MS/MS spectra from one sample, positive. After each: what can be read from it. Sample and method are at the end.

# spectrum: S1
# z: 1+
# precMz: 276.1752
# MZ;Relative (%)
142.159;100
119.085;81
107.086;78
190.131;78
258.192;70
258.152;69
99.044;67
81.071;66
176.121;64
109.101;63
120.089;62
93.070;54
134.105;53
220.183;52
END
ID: Tentative composition C20H22N+. This scan alone may not settle the call. Observed at 4.9 min.

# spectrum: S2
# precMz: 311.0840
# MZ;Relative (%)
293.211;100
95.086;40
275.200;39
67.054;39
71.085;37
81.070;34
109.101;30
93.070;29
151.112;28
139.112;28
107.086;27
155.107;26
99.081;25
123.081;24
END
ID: Tentative composition C12H15N4O4S+. This scan alone may not settle the call. Confidence 0.68. Observed at 4.9 min.
Peak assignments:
155.107 C9H15O2+ loss of C3N4O2S
151.112 C10H15O+ loss of C2N4O3S
139.112 C9H15O+ loss of C3N4O3S
123.081 C8H11O+ loss of C4H4N4O3S
109.101 C8H13+
107.086 C8H11+
99.081 C6H11O+
95.086 C7H11+
93.070 C7H9+
81.070 C6H9+
71.085 C5H11+
67.054 C5H7+

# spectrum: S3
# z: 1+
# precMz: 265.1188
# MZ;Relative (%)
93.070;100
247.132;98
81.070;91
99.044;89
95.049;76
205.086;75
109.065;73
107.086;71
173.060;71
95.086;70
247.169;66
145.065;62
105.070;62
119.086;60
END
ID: [M+H]+ of C13H16N2O4, probably Phenylacetylglutamine, NC(=O)CCC(NC(=O)Cc1ccccc1)C(=O)O. This scan alone may not settle the call. Confidence 0.75. Observed at 4.9 min.
Peak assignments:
205.086 C12H13O3+ loss of CH4N2O
173.060 C11H9O2+ loss of C2H8N2O2
145.065 C10H9O+ loss of C3H8N2O3
119.086 C9H11+ loss of C4H6N2O4
109.065 C7H9O+ loss of C6H8N2O3
107.086 C8H11+ loss of C5H6N2O4
105.070 C8H9+ loss of C5H8N2O4
99.044 C5H7O2+ loss of C8H10N2O2
95.086 C7H11+ loss of C6H6N2O4
95.049 C6H7O+ loss of C7H10N2O3
93.070 C7H9+ loss of C6H8N2O4
81.070 C6H9+ loss of C7H8N2O4
Ranked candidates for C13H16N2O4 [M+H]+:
Phenylacetylglutamine, NC(=O)CCC(NC(=O)Cc1ccccc1)C(=O)O: 75%
something else: 25%

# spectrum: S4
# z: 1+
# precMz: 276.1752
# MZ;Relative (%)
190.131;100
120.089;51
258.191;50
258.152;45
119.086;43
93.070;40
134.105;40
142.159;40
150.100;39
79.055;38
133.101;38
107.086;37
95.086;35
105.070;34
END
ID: Tentative composition C20H22N+. This scan alone may not settle the call. Observed at 4.9 min.

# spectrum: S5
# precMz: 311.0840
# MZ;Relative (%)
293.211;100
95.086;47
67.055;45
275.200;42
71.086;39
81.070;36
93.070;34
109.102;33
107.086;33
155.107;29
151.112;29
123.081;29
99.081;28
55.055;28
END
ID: Tentative composition C12H15N4O4S+. This scan alone may not settle the call. Confidence 0.62. Observed at 4.9 min.
Peak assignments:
155.107 C9H15O2+ loss of C3N4O2S
151.112 C10H15O+ loss of C2N4O3S
123.081 C8H11O+ loss of C4H4N4O3S
109.102 C8H13+
107.086 C8H11+
99.081 C6H11O+
95.086 C7H11+
93.070 C7H9+
81.070 C6H9+
71.086 C5H11+
67.055 C5H7+
55.055 C4H7+
Ranked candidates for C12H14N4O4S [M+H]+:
Sulfadimethoxine, COc1cc(NS(=O)(=O)c2ccc(N)cc2)nc(OC)n1: 24%
Sulfadoxine, COc1ncnc(NS(=O)(=O)c2ccc(N)cc2)c1OC: 5%
something else: 71%

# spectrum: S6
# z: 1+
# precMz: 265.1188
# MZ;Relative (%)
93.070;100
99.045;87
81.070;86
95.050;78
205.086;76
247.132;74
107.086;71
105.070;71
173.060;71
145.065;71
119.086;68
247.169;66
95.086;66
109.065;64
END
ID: [M+H]+ of C13H16N2O4, probably Phenylacetylglutamine, NC(=O)CCC(NC(=O)Cc1ccccc1)C(=O)O. Class: Carboxylic acids and derivatives. This scan alone may not settle the call. Confidence 0.73. Observed at 4.9 min.
Peak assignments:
205.086 C12H13O3+ loss of CH4N2O
173.060 C11H9O2+ loss of C2H8N2O2
145.065 C10H9O+ loss of C3H8N2O3
119.086 C9H11+ loss of C4H6N2O4
109.065 C7H9O+ loss of C6H8N2O3
107.086 C8H11+ loss of C5H6N2O4
105.070 C8H9+ loss of C5H8N2O4
99.045 C5H7O2+ loss of C8H10N2O2
95.086 C7H11+ loss of C6H6N2O4
95.050 C6H7O+ loss of C7H10N2O3
93.070 C7H9+ loss of C6H8N2O4
81.070 C6H9+ loss of C7H8N2O4
Ranked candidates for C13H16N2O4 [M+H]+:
Phenylacetylglutamine, NC(=O)CCC(NC(=O)Cc1ccccc1)C(=O)O: 73%
something else: 27%

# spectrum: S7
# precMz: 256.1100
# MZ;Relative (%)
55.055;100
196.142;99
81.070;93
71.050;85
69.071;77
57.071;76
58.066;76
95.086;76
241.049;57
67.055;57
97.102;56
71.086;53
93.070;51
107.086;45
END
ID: Tentative composition C13H19ClNO2+. This scan alone may not settle the call. Confidence 0.71. Observed at 4.9 min.
Peak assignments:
107.086 C8H11+ loss of C5H8ClNO2
97.102 C7H13+ loss of C6H6ClNO2
95.086 C7H11+ loss of C6H8ClNO2
93.070 C7H9+ loss of C6H10ClNO2
81.070 C6H9+ loss of C7H10ClNO2
71.086 C5H11+ loss of C8H8ClNO2
71.050 C4H7O+ loss of C9H12ClNO
69.071 C5H9+ loss of C8H10ClNO2
67.055 C5H7+ loss of C8H12ClNO2
58.066 C3H8N+ loss of C10H11ClO2
57.071 C4H9+ loss of C9H10ClNO2
55.055 C4H7+

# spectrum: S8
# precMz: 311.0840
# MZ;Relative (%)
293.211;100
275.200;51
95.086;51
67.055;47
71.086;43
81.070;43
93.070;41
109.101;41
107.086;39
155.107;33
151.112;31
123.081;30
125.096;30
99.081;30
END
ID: Tentative composition C12H15N4O4S+. This scan alone may not settle the call. Confidence 0.66. Observed at 4.9 min.
Peak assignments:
155.107 C9H15O2+ loss of C3N4O2S
151.112 C10H15O+ loss of C2N4O3S
125.096 C8H13O+ loss of C4H2N4O3S
123.081 C8H11O+ loss of C4H4N4O3S
109.101 C8H13+
107.086 C8H11+
99.081 C6H11O+
95.086 C7H11+
93.070 C7H9+
81.070 C6H9+
71.086 C5H11+
67.055 C5H7+

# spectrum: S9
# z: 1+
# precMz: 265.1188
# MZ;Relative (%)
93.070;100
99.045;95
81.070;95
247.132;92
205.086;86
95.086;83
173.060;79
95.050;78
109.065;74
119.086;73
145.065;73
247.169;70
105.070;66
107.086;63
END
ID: [M+H]+ of C13H16N2O4, probably Phenylacetylglutamine, NC(=O)CCC(NC(=O)Cc1ccccc1)C(=O)O. This scan alone may not settle the call. Confidence 0.73. Observed at 4.9 min.
Peak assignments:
205.086 C12H13O3+ loss of CH4N2O
173.060 C11H9O2+ loss of C2H8N2O2
145.065 C10H9O+ loss of C3H8N2O3
119.086 C9H11+ loss of C4H6N2O4
109.065 C7H9O+ loss of C6H8N2O3
107.086 C8H11+ loss of C5H6N2O4
105.070 C8H9+ loss of C5H8N2O4
99.045 C5H7O2+ loss of C8H10N2O2
95.086 C7H11+ loss of C6H6N2O4
95.050 C6H7O+ loss of C7H10N2O3
93.070 C7H9+ loss of C6H8N2O4
81.070 C6H9+ loss of C7H8N2O4
Ranked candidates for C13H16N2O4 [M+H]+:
Phenylacetylglutamine, NC(=O)CCC(NC(=O)Cc1ccccc1)C(=O)O: 73%
something else: 27%

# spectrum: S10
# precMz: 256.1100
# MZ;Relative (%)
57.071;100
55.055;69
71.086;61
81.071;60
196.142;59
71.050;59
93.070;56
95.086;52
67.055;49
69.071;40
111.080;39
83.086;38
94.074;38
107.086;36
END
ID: Tentative composition C13H19ClNO2+. This scan alone may not settle the call. Confidence 0.71. Observed at 5.0 min.
Peak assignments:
111.080 C7H11O+ loss of C6H8ClNO
107.086 C8H11+ loss of C5H8ClNO2
95.086 C7H11+ loss of C6H8ClNO2
93.070 C7H9+ loss of C6H10ClNO2
83.086 C6H11+ loss of C7H8ClNO2
81.071 C6H9+ loss of C7H10ClNO2
71.086 C5H11+ loss of C8H8ClNO2
71.050 C4H7O+ loss of C9H12ClNO
69.071 C5H9+ loss of C8H10ClNO2
67.055 C5H7+ loss of C8H12ClNO2
57.071 C4H9+ loss of C9H10ClNO2
55.055 C4H7+

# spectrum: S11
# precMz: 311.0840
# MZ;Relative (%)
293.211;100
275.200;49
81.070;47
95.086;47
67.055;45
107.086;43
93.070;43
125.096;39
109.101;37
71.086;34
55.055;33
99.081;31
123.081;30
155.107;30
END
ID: Tentative composition C12H15N4O4S+. This scan alone may not settle the call. Confidence 0.62. Observed at 5.0 min.
Peak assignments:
155.107 C9H15O2+ loss of C3N4O2S
125.096 C8H13O+ loss of C4H2N4O3S
123.081 C8H11O+ loss of C4H4N4O3S
109.101 C8H13+
107.086 C8H11+
99.081 C6H11O+
95.086 C7H11+
93.070 C7H9+
81.070 C6H9+
71.086 C5H11+
67.055 C5H7+
55.055 C4H7+
Ranked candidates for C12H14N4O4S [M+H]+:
Sulfadimethoxine, COc1cc(NS(=O)(=O)c2ccc(N)cc2)nc(OC)n1: 24%
Sulfadoxine, COc1ncnc(NS(=O)(=O)c2ccc(N)cc2)c1OC: 5%
something else: 71%

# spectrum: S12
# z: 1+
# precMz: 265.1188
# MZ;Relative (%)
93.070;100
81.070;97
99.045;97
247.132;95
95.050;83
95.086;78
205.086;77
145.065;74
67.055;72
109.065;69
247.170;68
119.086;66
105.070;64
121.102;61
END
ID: [M+H]+ of C13H16N2O4, probably Phenylacetylglutamine, NC(=O)CCC(NC(=O)Cc1ccccc1)C(=O)O. Class: Carboxylic acids and derivatives. This scan alone may not settle the call. Confidence 0.73. Observed at 5.0 min.
Peak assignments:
205.086 C12H13O3+ loss of CH4N2O
145.065 C10H9O+ loss of C3H8N2O3
119.086 C9H11+ loss of C4H6N2O4
109.065 C7H9O+ loss of C6H8N2O3
105.070 C8H9+ loss of C5H8N2O4
99.045 C5H7O2+ loss of C8H10N2O2
95.086 C7H11+ loss of C6H6N2O4
95.050 C6H7O+ loss of C7H10N2O3
93.070 C7H9+ loss of C6H8N2O4
81.070 C6H9+ loss of C7H8N2O4
67.055 C5H7+ loss of C8H10N2O4
Ranked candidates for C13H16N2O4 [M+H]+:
Phenylacetylglutamine, NC(=O)CCC(NC(=O)Cc1ccccc1)C(=O)O: 73%
something else: 27%

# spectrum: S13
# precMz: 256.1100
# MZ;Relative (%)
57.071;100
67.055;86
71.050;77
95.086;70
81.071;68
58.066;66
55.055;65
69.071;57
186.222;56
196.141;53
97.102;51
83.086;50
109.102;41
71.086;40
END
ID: Tentative composition C13H19ClNO2+. Confidence 0.54. Observed at 5.0 min.
Peak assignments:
109.102 C8H13+ loss of C5H6ClNO2
97.102 C7H13+ loss of C6H6ClNO2
95.086 C7H11+ loss of C6H8ClNO2
83.086 C6H11+ loss of C7H8ClNO2
81.071 C6H9+ loss of C7H10ClNO2
71.086 C5H11+ loss of C8H8ClNO2
71.050 C4H7O+ loss of C9H12ClNO
69.071 C5H9+ loss of C8H10ClNO2
67.055 C5H7+ loss of C8H12ClNO2
58.066 C3H8N+ loss of C10H11ClO2
57.071 C4H9+ loss of C9H10ClNO2
55.055 C4H7+

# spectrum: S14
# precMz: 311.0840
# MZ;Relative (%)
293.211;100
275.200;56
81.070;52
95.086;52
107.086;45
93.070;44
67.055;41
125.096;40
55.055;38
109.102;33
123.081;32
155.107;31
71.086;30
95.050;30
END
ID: Tentative composition C12H15N4O4S+. This scan alone may not settle the call. Confidence 0.57. Observed at 5.0 min.
Peak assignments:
155.107 C9H15O2+ loss of C3N4O2S
125.096 C8H13O+ loss of C4H2N4O3S
123.081 C8H11O+ loss of C4H4N4O3S
109.102 C8H13+
107.086 C8H11+
95.086 C7H11+
95.050 C6H7O+
93.070 C7H9+
81.070 C6H9+
71.086 C5H11+
67.055 C5H7+
55.055 C4H7+
Ranked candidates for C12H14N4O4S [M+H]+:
Sulfadimethoxine, COc1cc(NS(=O)(=O)c2ccc(N)cc2)nc(OC)n1: 24%
Sulfadoxine, COc1ncnc(NS(=O)(=O)c2ccc(N)cc2)c1OC: 5%
something else: 71%

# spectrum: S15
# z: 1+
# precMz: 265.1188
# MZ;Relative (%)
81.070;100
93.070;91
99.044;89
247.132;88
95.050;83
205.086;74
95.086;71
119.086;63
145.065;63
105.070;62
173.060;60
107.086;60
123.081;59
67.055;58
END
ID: [M+H]+ of C13H16N2O4, probably Phenylacetylglutamine, NC(=O)CCC(NC(=O)Cc1ccccc1)C(=O)O. Class: Carboxylic acids and derivatives. This scan alone may not settle the call. Confidence 0.74. Observed at 5.0 min.
Peak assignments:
205.086 C12H13O3+ loss of CH4N2O
173.060 C11H9O2+ loss of C2H8N2O2
145.065 C10H9O+ loss of C3H8N2O3
123.081 C8H11O+ loss of C5H6N2O3
119.086 C9H11+ loss of C4H6N2O4
107.086 C8H11+ loss of C5H6N2O4
105.070 C8H9+ loss of C5H8N2O4
99.044 C5H7O2+ loss of C8H10N2O2
95.086 C7H11+ loss of C6H6N2O4
95.050 C6H7O+ loss of C7H10N2O3
93.070 C7H9+ loss of C6H8N2O4
81.070 C6H9+ loss of C7H8N2O4
67.055 C5H7+ loss of C8H10N2O4
Ranked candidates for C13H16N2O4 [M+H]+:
Phenylacetylglutamine, NC(=O)CCC(NC(=O)Cc1ccccc1)C(=O)O: 74%
something else: 26%

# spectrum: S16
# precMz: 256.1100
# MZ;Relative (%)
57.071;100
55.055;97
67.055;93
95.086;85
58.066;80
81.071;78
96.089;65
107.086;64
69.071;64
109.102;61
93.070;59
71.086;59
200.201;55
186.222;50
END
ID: Tentative composition C13H19ClNO2+. This scan alone may not settle the call. Confidence 0.71. Observed at 5.0 min.
Peak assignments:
109.102 C8H13+ loss of C5H6ClNO2
107.086 C8H11+ loss of C5H8ClNO2
95.086 C7H11+ loss of C6H8ClNO2
93.070 C7H9+ loss of C6H10ClNO2
81.071 C6H9+ loss of C7H10ClNO2
71.086 C5H11+ loss of C8H8ClNO2
69.071 C5H9+ loss of C8H10ClNO2
67.055 C5H7+ loss of C8H12ClNO2
58.066 C3H8N+ loss of C10H11ClO2
57.071 C4H9+ loss of C9H10ClNO2
55.055 C4H7+

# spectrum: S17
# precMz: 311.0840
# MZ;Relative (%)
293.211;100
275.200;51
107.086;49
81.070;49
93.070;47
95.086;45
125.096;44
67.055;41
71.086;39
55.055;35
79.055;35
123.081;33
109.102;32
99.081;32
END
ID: Fragments with one fitting formula: 109.102 C8H13+, 107.086 C8H11+, 95.086 C7H11+, 93.070 C7H9+, 81.070 C6H9+, 79.055 C6H7+, 71.086 C5H11+, 67.055 C5H7+, 55.055 C4H7+. No formula scored well. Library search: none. Observed at 5.0 min.

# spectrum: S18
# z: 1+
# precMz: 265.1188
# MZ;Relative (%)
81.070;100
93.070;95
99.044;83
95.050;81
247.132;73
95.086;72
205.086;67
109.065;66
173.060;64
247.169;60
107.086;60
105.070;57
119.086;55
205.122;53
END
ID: [M+H]+ of C13H16N2O4, probably Phenylacetylglutamine, NC(=O)CCC(NC(=O)Cc1ccccc1)C(=O)O. This scan alone may not settle the call. Confidence 0.73. Observed at 5.0 min.
Peak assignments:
205.086 C12H13O3+ loss of CH4N2O
173.060 C11H9O2+ loss of C2H8N2O2
119.086 C9H11+ loss of C4H6N2O4
109.065 C7H9O+ loss of C6H8N2O3
107.086 C8H11+ loss of C5H6N2O4
105.070 C8H9+ loss of C5H8N2O4
99.044 C5H7O2+ loss of C8H10N2O2
95.086 C7H11+ loss of C6H6N2O4
95.050 C6H7O+ loss of C7H10N2O3
93.070 C7H9+ loss of C6H8N2O4
81.070 C6H9+ loss of C7H8N2O4
Ranked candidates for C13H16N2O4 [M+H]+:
Phenylacetylglutamine, NC(=O)CCC(NC(=O)Cc1ccccc1)C(=O)O: 73%
something else: 27%

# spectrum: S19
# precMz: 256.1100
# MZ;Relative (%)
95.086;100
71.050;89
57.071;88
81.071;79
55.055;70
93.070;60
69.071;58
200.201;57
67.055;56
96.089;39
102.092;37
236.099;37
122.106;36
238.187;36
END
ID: Tentative composition C13H19ClNO2+. Confidence 0.54. Observed at 5.0 min.
Peak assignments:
102.092 C5H12NO+ loss of C8H7ClO
95.086 C7H11+ loss of C6H8ClNO2
93.070 C7H9+ loss of C6H10ClNO2
81.071 C6H9+ loss of C7H10ClNO2
71.050 C4H7O+ loss of C9H12ClNO
69.071 C5H9+ loss of C8H10ClNO2
67.055 C5H7+ loss of C8H12ClNO2
57.071 C4H9+ loss of C9H10ClNO2
55.055 C4H7+

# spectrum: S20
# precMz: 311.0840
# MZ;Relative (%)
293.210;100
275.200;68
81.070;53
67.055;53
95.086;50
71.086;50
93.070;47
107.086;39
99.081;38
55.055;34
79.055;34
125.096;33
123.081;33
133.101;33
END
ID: Fragments with one fitting formula: 107.086 C8H11+, 95.086 C7H11+, 93.070 C7H9+, 81.070 C6H9+, 79.055 C6H7+, 71.086 C5H11+, 67.055 C5H7+, 55.055 C4H7+. No formula scored well. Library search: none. Observed at 5.0 min.

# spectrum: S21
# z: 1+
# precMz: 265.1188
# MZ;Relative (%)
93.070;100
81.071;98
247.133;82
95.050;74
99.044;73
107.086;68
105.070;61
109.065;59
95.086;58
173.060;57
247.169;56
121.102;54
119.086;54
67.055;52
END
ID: [M+H]+ of C13H16N2O4, probably Phenylacetylglutamine, NC(=O)CCC(NC(=O)Cc1ccccc1)C(=O)O. Class: Carboxylic acids and derivatives. This scan alone may not settle the call. Confidence 0.75. Observed at 5.0 min.
Peak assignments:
173.060 C11H9O2+ loss of C2H8N2O2
119.086 C9H11+ loss of C4H6N2O4
109.065 C7H9O+ loss of C6H8N2O3
107.086 C8H11+ loss of C5H6N2O4
105.070 C8H9+ loss of C5H8N2O4
99.044 C5H7O2+ loss of C8H10N2O2
95.086 C7H11+ loss of C6H6N2O4
95.050 C6H7O+ loss of C7H10N2O3
93.070 C7H9+ loss of C6H8N2O4
81.071 C6H9+ loss of C7H8N2O4
67.055 C5H7+ loss of C8H10N2O4
Ranked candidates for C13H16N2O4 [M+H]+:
Phenylacetylglutamine, NC(=O)CCC(NC(=O)Cc1ccccc1)C(=O)O: 75%
something else: 25%

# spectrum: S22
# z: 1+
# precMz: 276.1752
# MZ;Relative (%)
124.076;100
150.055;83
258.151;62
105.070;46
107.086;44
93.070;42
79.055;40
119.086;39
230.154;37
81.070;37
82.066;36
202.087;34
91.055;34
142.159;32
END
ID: Tentative composition C20H22N+. This scan alone may not settle the call. Observed at 5.0 min.

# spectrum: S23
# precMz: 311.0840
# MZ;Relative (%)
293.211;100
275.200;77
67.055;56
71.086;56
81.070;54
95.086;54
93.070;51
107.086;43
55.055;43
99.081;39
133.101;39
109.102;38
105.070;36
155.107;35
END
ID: Fragments with one fitting formula: 109.102 C8H13+, 107.086 C8H11+, 105.070 C8H9+, 95.086 C7H11+, 93.070 C7H9+, 81.070 C6H9+, 71.086 C5H11+, 67.055 C5H7+, 55.055 C4H7+. No formula scored well. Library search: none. Observed at 5.0 min.

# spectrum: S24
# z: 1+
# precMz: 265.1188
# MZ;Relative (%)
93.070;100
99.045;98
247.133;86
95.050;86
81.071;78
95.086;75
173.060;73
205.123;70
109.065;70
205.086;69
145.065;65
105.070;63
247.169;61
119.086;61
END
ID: [M+H]+ of C13H16N2O4, probably Phenylacetylglutamine, NC(=O)CCC(NC(=O)Cc1ccccc1)C(=O)O. Class: Carboxylic acids and derivatives. This scan alone may not settle the call. Confidence 0.75. Observed at 5.0 min.
Peak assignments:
205.086 C12H13O3+ loss of CH4N2O
173.060 C11H9O2+ loss of C2H8N2O2
145.065 C10H9O+ loss of C3H8N2O3
119.086 C9H11+ loss of C4H6N2O4
109.065 C7H9O+ loss of C6H8N2O3
105.070 C8H9+ loss of C5H8N2O4
99.045 C5H7O2+ loss of C8H10N2O2
95.086 C7H11+ loss of C6H6N2O4
95.050 C6H7O+ loss of C7H10N2O3
93.070 C7H9+ loss of C6H8N2O4
81.071 C6H9+ loss of C7H8N2O4
Ranked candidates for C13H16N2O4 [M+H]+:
Phenylacetylglutamine, NC(=O)CCC(NC(=O)Cc1ccccc1)C(=O)O: 75%
something else: 25%

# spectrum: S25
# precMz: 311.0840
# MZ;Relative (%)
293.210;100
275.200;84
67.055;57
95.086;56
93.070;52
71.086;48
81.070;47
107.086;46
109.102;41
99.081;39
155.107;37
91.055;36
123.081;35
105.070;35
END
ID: Tentative composition C12H15N4O4S+. This scan alone may not settle the call. Confidence 0.57. Observed at 5.0 min.
Peak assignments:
155.107 C9H15O2+ loss of C3N4O2S
123.081 C8H11O+ loss of C4H4N4O3S
109.102 C8H13+
107.086 C8H11+
105.070 C8H9+
99.081 C6H11O+
95.086 C7H11+
93.070 C7H9+
91.055 C7H7+
81.070 C6H9+
71.086 C5H11+
67.055 C5H7+
Ranked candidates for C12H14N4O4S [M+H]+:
Sulfadimethoxine, COc1cc(NS(=O)(=O)c2ccc(N)cc2)nc(OC)n1: 24%
Sulfadoxine, COc1ncnc(NS(=O)(=O)c2ccc(N)cc2)c1OC: 5%
something else: 71%

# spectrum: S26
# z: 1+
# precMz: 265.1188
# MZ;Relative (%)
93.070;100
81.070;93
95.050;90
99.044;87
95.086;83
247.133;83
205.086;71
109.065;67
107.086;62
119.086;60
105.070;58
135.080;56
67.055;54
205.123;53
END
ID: [M+H]+ of C13H16N2O4, probably Phenylacetylglutamine, NC(=O)CCC(NC(=O)Cc1ccccc1)C(=O)O. This scan alone may not settle the call. Confidence 0.75. Observed at 5.0 min.
Peak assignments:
205.086 C12H13O3+ loss of CH4N2O
135.080 C9H11O+ loss of C4H6N2O3
119.086 C9H11+ loss of C4H6N2O4
109.065 C7H9O+ loss of C6H8N2O3
107.086 C8H11+ loss of C5H6N2O4
105.070 C8H9+ loss of C5H8N2O4
99.044 C5H7O2+ loss of C8H10N2O2
95.086 C7H11+ loss of C6H6N2O4
95.050 C6H7O+ loss of C7H10N2O3
93.070 C7H9+ loss of C6H8N2O4
81.070 C6H9+ loss of C7H8N2O4
67.055 C5H7+ loss of C8H10N2O4
Ranked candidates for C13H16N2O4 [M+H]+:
Phenylacetylglutamine, NC(=O)CCC(NC(=O)Cc1ccccc1)C(=O)O: 75%
something else: 25%

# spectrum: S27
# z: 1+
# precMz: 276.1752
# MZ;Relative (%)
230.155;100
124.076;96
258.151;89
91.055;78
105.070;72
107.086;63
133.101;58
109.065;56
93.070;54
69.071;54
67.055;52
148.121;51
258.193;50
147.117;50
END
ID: Tentative composition C20H22N+. This scan alone may not settle the call. Observed at 5.0 min.

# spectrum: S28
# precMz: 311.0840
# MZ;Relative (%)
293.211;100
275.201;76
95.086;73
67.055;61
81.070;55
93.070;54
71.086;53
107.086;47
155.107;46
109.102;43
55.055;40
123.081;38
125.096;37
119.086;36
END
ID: Tentative composition C12H15N4O4S+. This scan alone may not settle the call. Confidence 0.63. Observed at 5.0 min.
Peak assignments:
155.107 C9H15O2+ loss of C3N4O2S
125.096 C8H13O+ loss of C4H2N4O3S
123.081 C8H11O+ loss of C4H4N4O3S
119.086 C9H11+ loss of C3H4N4O4S
109.102 C8H13+
107.086 C8H11+
95.086 C7H11+
93.070 C7H9+
81.070 C6H9+
71.086 C5H11+
67.055 C5H7+
55.055 C4H7+
Ranked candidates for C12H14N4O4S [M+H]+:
Sulfadimethoxine, COc1cc(NS(=O)(=O)c2ccc(N)cc2)nc(OC)n1: 24%
Sulfadoxine, COc1ncnc(NS(=O)(=O)c2ccc(N)cc2)c1OC: 5%
something else: 71%

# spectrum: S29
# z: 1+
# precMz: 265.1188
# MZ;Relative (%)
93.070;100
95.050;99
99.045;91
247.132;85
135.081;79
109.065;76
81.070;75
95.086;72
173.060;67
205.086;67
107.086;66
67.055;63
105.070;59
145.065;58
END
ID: [M+H]+ of C13H16N2O4, probably Phenylacetylglutamine, NC(=O)CCC(NC(=O)Cc1ccccc1)C(=O)O. Class: Carboxylic acids and derivatives. This scan alone may not settle the call. Confidence 0.75. Observed at 5.0 min.
Peak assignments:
205.086 C12H13O3+ loss of CH4N2O
173.060 C11H9O2+ loss of C2H8N2O2
145.065 C10H9O+ loss of C3H8N2O3
135.081 C9H11O+ loss of C4H6N2O3
109.065 C7H9O+ loss of C6H8N2O3
107.086 C8H11+ loss of C5H6N2O4
105.070 C8H9+ loss of C5H8N2O4
99.045 C5H7O2+ loss of C8H10N2O2
95.086 C7H11+ loss of C6H6N2O4
95.050 C6H7O+ loss of C7H10N2O3
93.070 C7H9+ loss of C6H8N2O4
81.070 C6H9+ loss of C7H8N2O4
67.055 C5H7+ loss of C8H10N2O4
Ranked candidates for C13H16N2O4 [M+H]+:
Phenylacetylglutamine, NC(=O)CCC(NC(=O)Cc1ccccc1)C(=O)O: 75%
something else: 25%

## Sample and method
Source given for the study: chemicals
Instrument: Q Exactive Plus
Dose: 10 uM
Material: carnitine
Time: 10080 min
Setting: Bench surface
Project: Swabbing Project Massive Documents data
Repository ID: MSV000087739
